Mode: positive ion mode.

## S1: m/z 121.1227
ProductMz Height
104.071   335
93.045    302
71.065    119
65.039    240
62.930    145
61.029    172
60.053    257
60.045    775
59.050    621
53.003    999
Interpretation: Unknown. Eluted at 90 s.

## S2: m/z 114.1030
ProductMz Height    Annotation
114.103   636       C5H12N3+ (precursor)
96.081    152
92.023    25
88.937    55
72.045    74
71.061    999       C3H7N2+ (loss of C2H5N)
70.066    48        C4H8N+ (loss of CH4N2)
58.066    146       C3H8N+ (loss of C2H4N2)
56.050    53        C3H6N+ (loss of C2H6N2)
55.019    44
Interpretation: C5H12N3+; most likely C5H11N3 as [M+H]+. No structure assigned. (p = 0.73). Eluted at 89 s.

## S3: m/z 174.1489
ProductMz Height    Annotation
157.143   32
156.138   846       C9H18NO+ (loss of H2O)
150.975   77
132.081   25
130.032   384
99.081    26
98.097    999       C6H12N+ (loss of C3H8O2)
96.917    21
92.021    28
88.022    443
58.066    106       C3H8N+
Interpretation: Composition C9H20NO2+; not identified further. (p = 1.00). Eluted at 88 s.
Ranked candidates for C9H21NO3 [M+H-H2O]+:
Triisopropanolamine, CC(O)CN(CC(C)O)CC(C)O 30%
not listed 70%

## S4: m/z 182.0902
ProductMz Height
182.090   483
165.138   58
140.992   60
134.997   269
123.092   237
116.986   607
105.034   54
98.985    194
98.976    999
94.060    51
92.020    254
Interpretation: Best ion formula, uncertain: C6H13N3NaO2+. Another ion of the same compound would help confirm this. Some main peaks are unassigned, so the spectrum may be mixed. Eluted at 84 s.

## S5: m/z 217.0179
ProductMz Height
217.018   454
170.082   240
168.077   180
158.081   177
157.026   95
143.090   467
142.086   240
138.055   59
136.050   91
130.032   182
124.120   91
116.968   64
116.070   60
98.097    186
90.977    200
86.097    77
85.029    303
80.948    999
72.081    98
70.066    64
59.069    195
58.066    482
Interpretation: Likely inorganic or metal-containing ion. A better scan would help confirm this. (p = 0.78). Eluted at 96 s.

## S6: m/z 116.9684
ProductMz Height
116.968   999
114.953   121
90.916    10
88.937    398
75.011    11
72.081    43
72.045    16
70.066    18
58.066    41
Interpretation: Likely inorganic or metal-containing ion. (p = 0.80). Eluted at 90 s.

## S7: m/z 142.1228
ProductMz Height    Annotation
142.123   630       C8H16NO+ (precursor)
85.085    32
84.081    999       C5H10N+ (loss of C3H6O)
72.045    47        C3H6NO+ (loss of C5H10)
71.061    53
60.045    27
58.066    366       C3H8N+ (loss of C5H8O)
Interpretation: C8H16NO+; most likely C8H15NO as [M+H]+. No structure assigned. (p = 0.72). Eluted at 91 s.

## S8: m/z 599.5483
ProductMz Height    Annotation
599.548   999       C35H67N8+ (precursor)
487.424   58        C27H51N8+
486.428   52
461.415   13
460.412   118
374.302   35
348.287   74
209.152   13
141.147   13
140.143   377       C9H18N+
84.081    20
58.066    542       C3H8N+
Interpretation: Best ion formula, uncertain: C35H67N8+. (p = 0.70). Eluted at 98 s.
Ranked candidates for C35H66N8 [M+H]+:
CC(C)(C)CC(C)(C)Nc1nc2nc(n1)N(C1CC(C)(C)NC(C)(C)C1)CCCCCCN2C1CC(C)(C)NC(C)(C)C1 16%
Cc1nc(NC2CCCCC2)nc(N(CCCCCCN(C)C2CC(C)(C)NC(C)(C)C2)C2CC(C)(C)NC(C)(C)C2)n1 10%
not listed 74%

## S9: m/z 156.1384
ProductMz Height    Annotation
156.138   618       C9H18NO+ (precursor)
114.953   109
110.072   249
99.100    38
99.081    32
98.985    41
98.097    999       C6H12N+ (loss of C3H6O)
97.005    130
96.081    75        C6H10N+ (loss of C3H8O)
81.070    48        C6H9+ (loss of C3H9NO)
74.932    99
70.066    20
58.066    875       C3H8N+ (loss of C6H10O)
Interpretation: Tentatively Triacetonamine, CC1(C)CC(=O)CC(C)(C)N1 (C9H17NO, [M+H]+). (p = 0.65). Eluted at 92 s.
Ranked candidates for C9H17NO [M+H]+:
Triacetonamine, CC1(C)CC(=O)CC(C)(C)N1 65%
not listed 35%

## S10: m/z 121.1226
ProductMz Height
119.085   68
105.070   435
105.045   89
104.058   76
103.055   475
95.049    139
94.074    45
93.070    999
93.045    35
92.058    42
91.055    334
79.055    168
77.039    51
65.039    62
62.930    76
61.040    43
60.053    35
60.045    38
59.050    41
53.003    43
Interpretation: Unassigned. Eluted at 112 s.

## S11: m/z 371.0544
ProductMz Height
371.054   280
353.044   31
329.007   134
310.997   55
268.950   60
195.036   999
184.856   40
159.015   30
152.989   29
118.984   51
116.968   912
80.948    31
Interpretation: Likely metal adduct ion. (p = 0.78). Eluted at 95 s.

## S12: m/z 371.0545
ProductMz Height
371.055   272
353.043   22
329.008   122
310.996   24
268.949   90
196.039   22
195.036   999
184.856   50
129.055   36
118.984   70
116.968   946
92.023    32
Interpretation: Likely metal adduct ion. (p = 0.78). Eluted at 86 s.

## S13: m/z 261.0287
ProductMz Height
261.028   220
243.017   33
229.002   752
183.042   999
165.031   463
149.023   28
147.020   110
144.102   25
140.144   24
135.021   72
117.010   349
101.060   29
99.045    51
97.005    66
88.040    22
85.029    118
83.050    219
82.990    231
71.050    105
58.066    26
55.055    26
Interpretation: Likely calcium adduct ion: CaC8H13O7+. (p = 0.67). Eluted at 108 s.

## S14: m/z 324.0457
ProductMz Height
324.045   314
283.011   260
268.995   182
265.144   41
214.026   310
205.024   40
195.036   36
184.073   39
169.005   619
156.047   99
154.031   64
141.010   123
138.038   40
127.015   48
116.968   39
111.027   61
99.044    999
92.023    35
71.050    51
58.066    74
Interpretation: Fragments with one fitting formula: 99.044 C5H7O2+, 71.050 C4H7O+, 58.066 C3H8N+. Eluted at 101 s.

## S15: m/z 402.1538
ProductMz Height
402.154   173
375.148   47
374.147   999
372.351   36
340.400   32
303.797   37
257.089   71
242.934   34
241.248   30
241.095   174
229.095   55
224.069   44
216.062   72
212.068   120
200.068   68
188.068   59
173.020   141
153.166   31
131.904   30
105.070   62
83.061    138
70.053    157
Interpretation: Fragments with one fitting formula: 105.070 C8H9+, 83.061 C4H7N2+. Eluted at 88 s.

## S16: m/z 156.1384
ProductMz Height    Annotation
156.138   608       C9H18NO+ (precursor)
99.100    33
99.081    39
98.097    999       C6H12N+ (loss of C3H6O)
97.076    34
96.081    86        C6H10N+ (loss of C3H8O)
81.070    33
70.066    48        C4H8N+ (loss of C5H10O)
58.066    979       C3H8N+ (loss of C6H10O)
Interpretation: Tentatively Triacetonamine, CC1(C)CC(=O)CC(C)(C)N1 (C9H17NO, [M+H]+). (p = 0.66). Eluted at 84 s.
Ranked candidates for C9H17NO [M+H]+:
Triacetonamine, CC1(C)CC(=O)CC(C)(C)N1 66%
not listed 34%

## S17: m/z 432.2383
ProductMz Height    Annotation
432.238   57        C24H34NO6+ (precursor)
388.184   23
387.180   207
267.122   68
147.065   39
129.055   37
121.065   261       C8H9O+
119.049   22
111.044   25
106.073   36
105.070   999       C8H9+
93.070    47        C7H9+
85.029    21
69.034    68        C4H5O+
59.061    21
Interpretation: Best ion formula, uncertain: C24H34NO6+. (p = 0.85). Eluted at 116 s.

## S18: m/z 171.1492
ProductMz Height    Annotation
171.149   999       C9H19N2O+ (precursor)
154.122   95        C9H16NO+ (loss of NH3)
140.107   71        C8H14NO+ (loss of CH5N)
140.045   85
130.086   135
125.097   41        C8H13O+ (loss of CH6N2)
116.071   40
112.076   83        C6H10NO+ (loss of C3H9N)
112.051   46
111.092   48        C6H11N2+ (loss of C3H8O)
111.081   60        C7H11O+ (loss of C2H8N2)
109.102   101       C8H13+ (loss of CH6N2O)
107.086   43        C8H11+ (loss of CH8N2O)
96.081    63        C6H10N+ (loss of C3H9NO)
89.072    545       C3H9N2O+ (loss of C6H10)
86.097    73        C5H12N+ (loss of C4H7NO)
83.086    116       C6H11+ (loss of C3H8N2O)
72.045    400       C3H6NO+ (loss of C6H13N)
70.066    95        C4H8N+
67.055    54        C5H7+
58.066    217       C3H8N+
55.055    43        C4H7+
Interpretation: C9H19N2O+; most likely C9H18N2O as [M+H]+. No structure assigned. (p = 0.71). Eluted at 110 s.

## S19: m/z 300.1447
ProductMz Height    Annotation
300.145   999       C14H22NO6+ (precursor)
283.175   16
282.135   25        C14H20NO5+ (loss of H2O)
259.065   65
215.804   16
133.086   20        C6H13O3+
132.168   13
106.065   215       C7H8N+
92.021    71
89.060    29        C4H9O2+
57.082    13
Interpretation: Best ion formula, uncertain: C14H22NO6+. A better scan would help confirm this. (p = 0.84). Eluted at 88 s.

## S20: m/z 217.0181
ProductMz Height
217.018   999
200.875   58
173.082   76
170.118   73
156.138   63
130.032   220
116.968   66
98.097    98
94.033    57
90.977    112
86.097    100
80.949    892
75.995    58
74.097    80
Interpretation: Likely inorganic or metal-containing ion. A better scan would help confirm this. (p = 0.78). Eluted at 85 s.

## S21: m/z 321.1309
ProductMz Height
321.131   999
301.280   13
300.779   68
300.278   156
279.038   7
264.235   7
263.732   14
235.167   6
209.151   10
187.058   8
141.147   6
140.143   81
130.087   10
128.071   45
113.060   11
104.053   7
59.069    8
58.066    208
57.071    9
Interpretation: Best ion formula, uncertain: C12H26KO7+. Another ion of the same compound would help confirm this. Eluted at 111 s.

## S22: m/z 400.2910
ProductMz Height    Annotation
400.286   60
383.265   508       C18H39O8+ (loss of NH3)
300.277   101
221.115   44
191.128   113       C9H19O4+
161.117   111       C8H17O3+
147.101   283       C7H15O3+
140.143   156
140.068   616
133.086   345       C6H13O3+
119.049   462       C8H7O+
117.055   115       C5H9O3+
114.066   143
105.070   48        C8H9+
103.076   474       C5H11O2+
103.039   47        C4H7O3+
101.060   126       C5H9O2+
92.023    84
89.060    999       C4H9O2+
87.045    53        C4H7O2+
59.050    789       C3H7O+
58.066    331
Interpretation: Best ion formula, uncertain: C18H42NO8+. Likely class: Organooxygen compounds. (p = 0.81). Eluted at 102 s.

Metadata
Sample origin: Homo sapiens
MS platform: Q-Exactive MS
Study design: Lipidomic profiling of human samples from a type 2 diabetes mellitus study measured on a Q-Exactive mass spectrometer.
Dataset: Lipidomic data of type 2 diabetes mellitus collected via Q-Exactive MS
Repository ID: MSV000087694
